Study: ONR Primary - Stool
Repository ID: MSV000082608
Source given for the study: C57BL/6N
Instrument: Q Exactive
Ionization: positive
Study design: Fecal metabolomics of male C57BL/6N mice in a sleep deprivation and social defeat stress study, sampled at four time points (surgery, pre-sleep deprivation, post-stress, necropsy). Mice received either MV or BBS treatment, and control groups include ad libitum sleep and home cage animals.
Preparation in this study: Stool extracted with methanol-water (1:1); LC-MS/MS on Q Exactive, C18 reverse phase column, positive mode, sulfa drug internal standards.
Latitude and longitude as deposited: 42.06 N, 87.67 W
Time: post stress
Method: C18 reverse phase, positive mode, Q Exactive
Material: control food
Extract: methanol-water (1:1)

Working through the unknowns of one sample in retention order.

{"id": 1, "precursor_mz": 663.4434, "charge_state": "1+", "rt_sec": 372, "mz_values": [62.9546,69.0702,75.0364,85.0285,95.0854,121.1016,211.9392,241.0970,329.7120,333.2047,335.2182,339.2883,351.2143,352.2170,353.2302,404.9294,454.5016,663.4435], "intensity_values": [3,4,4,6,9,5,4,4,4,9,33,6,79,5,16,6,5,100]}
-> Formula candidates: C36H64NaO9+ (71% of fragment height). If right, neutral C36H64O9, [M+Na]+. Under C36H64NaO9+: assigned ions: 353.2302 C18H34NaO5+, 351.2143 C18H32NaO5+, 339.2883 C21H39O3+, 335.2182 C18H32NaO4+, 121.1016 C9H13+, 95.0854 C7H11+, 85.0285 C4H5O2+, 69.0702 C5H9+.

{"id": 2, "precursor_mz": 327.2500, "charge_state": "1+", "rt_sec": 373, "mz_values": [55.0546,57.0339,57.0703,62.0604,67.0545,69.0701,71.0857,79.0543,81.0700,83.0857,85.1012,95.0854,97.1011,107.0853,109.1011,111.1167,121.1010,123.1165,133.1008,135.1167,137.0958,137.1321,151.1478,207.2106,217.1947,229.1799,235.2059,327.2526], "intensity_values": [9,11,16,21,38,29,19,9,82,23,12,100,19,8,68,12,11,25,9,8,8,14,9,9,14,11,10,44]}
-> Small ions: 123.1165 C9H15+, 121.1010 C9H13+, 111.1167 C8H15+, 109.1011 C8H13+, 107.0853 C8H11+, 97.1011 C7H13+, 95.0854 C7H11+, 85.1012 C6H13+, 83.0857 C6H11+, 81.0700 C6H9+, 79.0543 C6H7+, 71.0857 C5H11+, 69.0701 C5H9+, 67.0545 C5H7+, 62.0604 C2H8NO+, 57.0703 C4H9+, 57.0339 C3H5O+, 55.0546 C4H7+.

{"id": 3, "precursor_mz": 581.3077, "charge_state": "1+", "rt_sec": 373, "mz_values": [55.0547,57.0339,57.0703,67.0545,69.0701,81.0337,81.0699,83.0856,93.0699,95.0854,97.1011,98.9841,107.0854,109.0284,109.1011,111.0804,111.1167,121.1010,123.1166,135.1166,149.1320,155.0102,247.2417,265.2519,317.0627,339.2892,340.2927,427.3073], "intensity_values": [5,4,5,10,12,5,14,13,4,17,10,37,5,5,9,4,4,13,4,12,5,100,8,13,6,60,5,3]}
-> Tentatively the lipid LPI 18:1 (C27H51O12P, [M+H-H2O]+).
Assigned peaks: m/z 339.2892 C21H39O3+ | m/z 317.0627 C9H18O10P+ | m/z 265.2519 C18H33O+ | m/z 247.2417 C18H31+ | m/z 155.0102 C3H8O5P+ | m/z 149.1320 C11H17+ | m/z 135.1166 C10H15+ | m/z 121.1010 C9H13+ | m/z 109.1011 C8H13+ | m/z 109.0284 C6H5O2+ | m/z 107.0854 C8H11+ | m/z 98.9841 H4O4P+ | m/z 97.1011 C7H13+ | m/z 95.0854 C7H11+ | m/z 93.0699 C7H9+ | m/z 83.0856 C6H11+ | m/z 81.0699 C6H9+ | m/z 81.0337 C5H5O+ | m/z 69.0701 C5H9+ | m/z 67.0545 C5H7+ | m/z 57.0703 C4H9+ | m/z 55.0547 C4H7+

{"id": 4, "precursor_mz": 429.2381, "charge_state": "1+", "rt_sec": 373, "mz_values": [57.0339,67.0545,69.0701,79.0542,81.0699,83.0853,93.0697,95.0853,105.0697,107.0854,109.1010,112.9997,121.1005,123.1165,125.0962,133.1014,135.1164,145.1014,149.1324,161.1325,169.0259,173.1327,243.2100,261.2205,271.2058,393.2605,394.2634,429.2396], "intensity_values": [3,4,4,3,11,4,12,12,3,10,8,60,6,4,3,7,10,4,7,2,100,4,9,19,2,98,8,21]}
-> Small ions: 149.1324 C11H17+, 135.1164 C10H15+, 133.1014 C10H13+, 121.1005 C9H13+, 109.1010 C8H13+, 107.0854 C8H11+, 95.0853 C7H11+, 93.0697 C7H9+, 81.0699 C6H9+.

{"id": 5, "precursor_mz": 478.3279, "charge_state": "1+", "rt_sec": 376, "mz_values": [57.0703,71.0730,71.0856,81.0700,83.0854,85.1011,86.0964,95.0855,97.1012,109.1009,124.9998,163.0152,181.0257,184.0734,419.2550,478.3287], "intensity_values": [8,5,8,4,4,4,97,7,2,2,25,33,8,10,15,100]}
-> Likely the lipid LPC 16:0 (C24H50NO7P, [M+H-H2O]+).
Assigned peaks: m/z 478.3287 C24H49NO6P+ (precursor) | m/z 419.2550 C21H40O6P+ loss of C3H9N | m/z 184.0734 C5H15NO4P+ | m/z 181.0257 C5H10O5P+ | m/z 163.0152 C5H8O4P+ | m/z 124.9998 C2H6O4P+ | m/z 95.0855 C7H11+ | m/z 86.0964 C5H12N+ | m/z 85.1011 C6H13+ | m/z 83.0854 C6H11+ | m/z 81.0700 C6H9+ | m/z 71.0856 C5H11+ | m/z 57.0703 C4H9+

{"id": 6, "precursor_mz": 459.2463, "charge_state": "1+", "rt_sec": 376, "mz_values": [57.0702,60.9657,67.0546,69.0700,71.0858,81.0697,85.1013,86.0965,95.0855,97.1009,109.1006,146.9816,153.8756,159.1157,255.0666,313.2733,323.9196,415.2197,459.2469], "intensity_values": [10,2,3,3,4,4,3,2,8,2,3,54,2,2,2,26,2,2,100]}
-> Ion formula probably C21H41NaO7P+. Class: Glycerophospholipids.
Assigned peaks: m/z 459.2469 C21H41NaO7P+ (precursor) | m/z 313.2733 C19H37O3+ loss of C2H4NaO4P | m/z 159.1157 C12H15+ | m/z 146.9816 C2H5NaO4P+ | m/z 109.1006 C8H13+ | m/z 97.1009 C7H13+ | m/z 95.0855 C7H11+ | m/z 85.1013 C6H13+ | m/z 81.0697 C6H9+ | m/z 71.0858 C5H11+ | m/z 69.0700 C5H9+ | m/z 67.0546 C5H7+ | m/z 57.0702 C4H9+
Possible structures for C21H41O7P [M+Na]+ (probability): CCCCCCCCCCCCCCCC(=O)OCC(O)COP1(=O)OCCO1 (in silico), p=0.12 | none of these, p=0.88

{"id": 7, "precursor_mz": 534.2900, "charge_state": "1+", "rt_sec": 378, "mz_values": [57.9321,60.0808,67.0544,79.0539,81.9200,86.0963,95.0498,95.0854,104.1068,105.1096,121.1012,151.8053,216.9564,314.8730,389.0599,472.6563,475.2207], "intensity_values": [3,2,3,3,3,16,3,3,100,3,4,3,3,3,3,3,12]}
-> Small ions: 104.1068 C5H14NO+, 86.0963 C5H12N+. Often a marker: 104.1068 (choline), 86.0963 (leucine or isoleucine immonium); isomers are possible. Formula candidates: C25H44NO11+ (55% of fragment height).

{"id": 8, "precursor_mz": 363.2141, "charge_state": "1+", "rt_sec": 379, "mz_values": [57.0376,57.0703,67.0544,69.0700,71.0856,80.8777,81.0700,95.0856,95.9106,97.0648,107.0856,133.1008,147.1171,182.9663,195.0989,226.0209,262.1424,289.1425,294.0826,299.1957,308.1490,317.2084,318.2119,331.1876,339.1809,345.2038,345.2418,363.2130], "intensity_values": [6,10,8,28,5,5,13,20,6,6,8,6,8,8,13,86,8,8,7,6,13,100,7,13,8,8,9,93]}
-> Ion formula probably C19H32NaO5+. Another ion of the same compound would help confirm this.
Assigned peaks: m/z 363.2130 C19H32NaO5+ (precursor) | m/z 345.2038 C19H30NaO4+ loss of H2O | m/z 331.1876 C18H28NaO4+ loss of CH4O | m/z 317.2084 C18H30NaO3+ loss of CH2O2 | m/z 195.0989 C9H16NaO3+ loss of C10H16O2 | m/z 147.1171 C11H15+ | m/z 133.1008 C10H13+ | m/z 107.0856 C8H11+ | m/z 97.0648 C6H9O+ | m/z 95.0856 C7H11+ | m/z 81.0700 C6H9+ | m/z 71.0856 C5H11+ | m/z 69.0700 C5H9+ | m/z 67.0544 C5H7+ | m/z 57.0703 C4H9+

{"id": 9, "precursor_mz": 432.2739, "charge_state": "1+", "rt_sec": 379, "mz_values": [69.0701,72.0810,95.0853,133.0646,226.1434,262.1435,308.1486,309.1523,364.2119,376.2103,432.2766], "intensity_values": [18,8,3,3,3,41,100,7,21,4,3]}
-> Ion C25H38NO5+, likely [M+H]+ of C25H37NO5; structure open.
Assigned peaks: m/z 432.2766 C25H38NO5+ (precursor) | m/z 364.2119 C20H30NO5+ loss of C5H8 | m/z 308.1486 C16H22NO5+ loss of C9H16 | m/z 262.1435 C15H20NO3+ loss of C10H18O2 | m/z 72.0810 C4H10N+ | m/z 69.0701 C5H9+

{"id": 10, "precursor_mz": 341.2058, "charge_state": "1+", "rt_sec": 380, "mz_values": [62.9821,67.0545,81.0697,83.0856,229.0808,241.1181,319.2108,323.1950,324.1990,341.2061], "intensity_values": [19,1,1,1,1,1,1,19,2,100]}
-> Neutral losses: H2O to 323.1950. Small ions: 81.0697 C6H9+, 67.0545 C5H7+.

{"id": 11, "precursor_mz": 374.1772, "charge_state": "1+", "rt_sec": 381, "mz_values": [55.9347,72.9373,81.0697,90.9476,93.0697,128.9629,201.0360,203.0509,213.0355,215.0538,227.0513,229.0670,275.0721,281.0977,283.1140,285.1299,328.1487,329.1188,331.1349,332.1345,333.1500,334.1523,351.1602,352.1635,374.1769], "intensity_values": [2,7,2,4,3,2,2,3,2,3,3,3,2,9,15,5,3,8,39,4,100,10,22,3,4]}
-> Likely iron adduct ion: FeC17H35N2OCl+.

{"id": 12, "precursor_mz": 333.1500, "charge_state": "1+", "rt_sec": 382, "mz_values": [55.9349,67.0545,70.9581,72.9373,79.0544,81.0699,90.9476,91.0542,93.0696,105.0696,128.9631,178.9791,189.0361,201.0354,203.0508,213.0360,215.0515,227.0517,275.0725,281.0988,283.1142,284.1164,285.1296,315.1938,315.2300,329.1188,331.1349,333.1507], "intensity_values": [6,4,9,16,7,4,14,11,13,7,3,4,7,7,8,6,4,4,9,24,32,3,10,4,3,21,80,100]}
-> Likely iron adduct ion: FeC18H29O2+.

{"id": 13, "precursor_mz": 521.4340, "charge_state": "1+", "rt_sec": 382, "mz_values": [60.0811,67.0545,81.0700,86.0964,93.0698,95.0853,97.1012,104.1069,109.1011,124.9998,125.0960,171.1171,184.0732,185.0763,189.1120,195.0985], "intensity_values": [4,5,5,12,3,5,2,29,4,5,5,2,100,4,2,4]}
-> Small ions: 104.1069 C5H14NO+, 95.0853 C7H11+, 86.0964 C5H12N+, 67.0545 C5H7+. Often a marker: 104.1069 (choline); isomers are possible.

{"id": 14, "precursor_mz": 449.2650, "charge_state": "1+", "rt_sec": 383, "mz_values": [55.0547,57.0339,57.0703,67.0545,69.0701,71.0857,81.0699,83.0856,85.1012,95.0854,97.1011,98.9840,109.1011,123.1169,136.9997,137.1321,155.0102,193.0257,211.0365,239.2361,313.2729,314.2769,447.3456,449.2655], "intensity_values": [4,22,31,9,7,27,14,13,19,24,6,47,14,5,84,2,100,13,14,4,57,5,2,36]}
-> Ion formula probably C22H42O7P+. Another ion of the same compound would help confirm this.
Assigned peaks: m/z 449.2655 C22H42O7P+ (precursor) | m/z 313.2729 C19H37O3+ loss of C3H5O4P | m/z 211.0365 C6H12O6P+ | m/z 193.0257 C6H10O5P+ | m/z 155.0102 C3H8O5P+ | m/z 136.9997 C3H6O4P+ | m/z 123.1169 C9H15+ | m/z 109.1011 C8H13+ | m/z 98.9840 H4O4P+ | m/z 97.1011 C7H13+ | m/z 95.0854 C7H11+ | m/z 85.1012 C6H13+ | m/z 83.0856 C6H11+ | m/z 81.0699 C6H9+ | m/z 71.0857 C5H11+ | m/z 69.0701 C5H9+ | m/z 67.0545 C5H7+ | m/z 57.0703 C4H9+ | m/z 57.0339 C3H5O+ | m/z 55.0547 C4H7+

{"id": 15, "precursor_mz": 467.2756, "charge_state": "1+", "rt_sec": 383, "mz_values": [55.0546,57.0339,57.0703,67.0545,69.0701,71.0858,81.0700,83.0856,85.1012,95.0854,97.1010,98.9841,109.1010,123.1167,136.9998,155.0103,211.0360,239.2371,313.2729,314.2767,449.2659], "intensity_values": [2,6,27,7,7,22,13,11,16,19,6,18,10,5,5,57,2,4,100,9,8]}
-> Ion formula probably C22H44O8P+. Class: Glycerophospholipids.
Assigned peaks: m/z 449.2659 C22H42O7P+ loss of H2O | m/z 313.2729 C19H37O3+ loss of C3H7O5P | m/z 155.0103 C3H8O5P+ | m/z 136.9998 C3H6O4P+ | m/z 123.1167 C9H15+ | m/z 109.1010 C8H13+ | m/z 98.9841 H4O4P+ | m/z 97.1010 C7H13+ | m/z 95.0854 C7H11+ | m/z 85.1012 C6H13+ | m/z 83.0856 C6H11+ | m/z 81.0700 C6H9+ | m/z 71.0858 C5H11+ | m/z 69.0701 C5H9+ | m/z 67.0545 C5H7+ | m/z 57.0703 C4H9+ | m/z 57.0339 C3H5O+

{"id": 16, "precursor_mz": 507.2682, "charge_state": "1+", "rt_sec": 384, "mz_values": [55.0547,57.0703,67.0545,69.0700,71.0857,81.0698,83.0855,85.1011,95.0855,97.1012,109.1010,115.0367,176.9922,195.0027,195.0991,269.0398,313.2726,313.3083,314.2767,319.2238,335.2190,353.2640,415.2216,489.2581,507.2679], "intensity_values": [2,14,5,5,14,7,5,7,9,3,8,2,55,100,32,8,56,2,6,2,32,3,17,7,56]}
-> Likely the lipid LPG 16:0 (C22H45O9P, [M+Na]+).
Assigned peaks: m/z 507.2679 C22H45NaO9P+ (precursor) | m/z 489.2581 C22H43NaO8P+ loss of H2O | m/z 415.2216 C19H37NaO6P+ loss of C3H8O3 | m/z 313.2726 C19H37O3+ loss of C3H8NaO6P | m/z 269.0398 C6H15NaO8P+ | m/z 195.0991 C9H16NaO3+ | m/z 195.0027 C3H9NaO6P+ | m/z 176.9922 C3H7NaO5P+ | m/z 109.1010 C8H13+ | m/z 95.0855 C7H11+ | m/z 85.1011 C6H13+ | m/z 83.0855 C6H11+ | m/z 81.0698 C6H9+ | m/z 71.0857 C5H11+ | m/z 69.0700 C5H9+ | m/z 67.0545 C5H7+ | m/z 57.0703 C4H9+

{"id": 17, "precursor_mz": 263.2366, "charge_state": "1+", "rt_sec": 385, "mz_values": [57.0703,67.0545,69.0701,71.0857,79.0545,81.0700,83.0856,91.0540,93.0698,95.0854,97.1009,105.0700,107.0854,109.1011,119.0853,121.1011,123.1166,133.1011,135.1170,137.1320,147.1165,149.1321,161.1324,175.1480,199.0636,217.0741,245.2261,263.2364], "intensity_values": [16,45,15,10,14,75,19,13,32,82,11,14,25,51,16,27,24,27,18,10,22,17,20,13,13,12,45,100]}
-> Ion formula C18H31O+; adduct and structure open. Class: Fatty Acyls.
Assigned peaks: m/z 263.2364 C18H31O+ (precursor) | m/z 245.2261 C18H29+ loss of H2O | m/z 175.1480 C13H19+ loss of C5H12O | m/z 161.1324 C12H17+ loss of C6H14O | m/z 149.1321 C11H17+ loss of C7H14O | m/z 147.1165 C11H15+ loss of C7H16O | m/z 137.1320 C10H17+ loss of C8H14O | m/z 135.1170 C10H15+ loss of C8H16O | m/z 133.1011 C10H13+ loss of C8H18O | m/z 123.1166 C9H15+ loss of C9H16O | m/z 121.1011 C9H13+ loss of C9H18O | m/z 119.0853 C9H11+ loss of C9H20O | m/z 109.1011 C8H13+ loss of C10H18O | m/z 107.0854 C8H11+ loss of C10H20O | m/z 105.0700 C8H9+ loss of C10H22O | m/z 97.1009 C7H13+ loss of C11H18O | m/z 95.0854 C7H11+ loss of C11H20O | m/z 93.0698 C7H9+ loss of C11H22O | m/z 91.0540 C7H7+ loss of C11H24O | m/z 83.0856 C6H11+ loss of C12H20O | m/z 81.0700 C6H9+ loss of C12H22O | m/z 79.0545 C6H7+ loss of C12H24O | m/z 71.0857 C5H11+ loss of C13H20O | m/z 69.0701 C5H9+ loss of C13H22O | m/z 67.0545 C5H7+ loss of C13H24O | m/z 57.0703 C4H9+

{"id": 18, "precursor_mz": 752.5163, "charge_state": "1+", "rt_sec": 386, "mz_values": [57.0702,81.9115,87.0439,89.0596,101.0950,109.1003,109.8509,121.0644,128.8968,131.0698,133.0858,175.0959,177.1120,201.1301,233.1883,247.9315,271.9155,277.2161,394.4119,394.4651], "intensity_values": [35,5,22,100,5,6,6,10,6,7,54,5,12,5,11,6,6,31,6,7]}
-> [M+NH4]+ of C38H70O13, probably CC(C)(C)CC(C)(C)c1ccc(OCCOCCOCCOCCOCCOCCOCCOCCOCCOCCOCCOCCO)cc1. Class: Benzene and substituted derivatives.
Assigned peaks: m/z 277.2161 C18H29O2+ | m/z 177.1120 C8H17O4+ | m/z 175.0959 C8H15O4+ | m/z 133.0858 C6H13O3+ | m/z 131.0698 C6H11O3+ | m/z 121.0644 C8H9O+ | m/z 109.1003 C8H13+ | m/z 101.0950 C6H13O+ | m/z 89.0596 C4H9O2+ | m/z 87.0439 C4H7O2+ | m/z 57.0702 C4H9+
Possible structures for C38H70O13 [M+NH4]+ (probability): CC(C)(C)CC(C)(C)c1ccc(OCCOCCOCCOCCOCCOCCOCCOCCOCCOCCOCCOCCO)cc1, p=0.73 | CCCCCCCCc1ccc(OCCOCCOCCOCCOCCOCCOCCOCCOCCOCCOCCOCCO)cc1, p=0.04 | none of these, p=0.23

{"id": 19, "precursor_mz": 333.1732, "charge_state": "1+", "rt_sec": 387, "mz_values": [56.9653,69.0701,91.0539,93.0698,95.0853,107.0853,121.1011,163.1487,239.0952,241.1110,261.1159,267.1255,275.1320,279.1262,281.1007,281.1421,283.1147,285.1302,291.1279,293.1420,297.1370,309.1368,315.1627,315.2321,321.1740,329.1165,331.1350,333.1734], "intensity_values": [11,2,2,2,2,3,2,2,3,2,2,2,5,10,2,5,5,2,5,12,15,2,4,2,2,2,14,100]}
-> Reads as metal adduct ion.
